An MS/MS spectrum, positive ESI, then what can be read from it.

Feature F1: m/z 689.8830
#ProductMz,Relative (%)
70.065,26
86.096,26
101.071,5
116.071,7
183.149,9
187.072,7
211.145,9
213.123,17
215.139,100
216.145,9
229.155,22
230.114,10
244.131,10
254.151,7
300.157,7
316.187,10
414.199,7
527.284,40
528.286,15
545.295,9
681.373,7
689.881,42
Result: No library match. Formula: undetermined. Fragments with one fitting formula: 116.071 C5H10NO2+, 101.071 C4H9N2O+, 86.096 C5H12N+, 70.065 C4H8N+. Commonly read as 86.096 (leucine or isoleucine immonium), 70.065 (proline immonium), though other structures fit. tR 6.3 min.

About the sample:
Organism: Burkholderia
Acquired on: impact
Medium: LB
Treatment: untreated control
Title: Burkholderia trimethoprim LB
MassIVE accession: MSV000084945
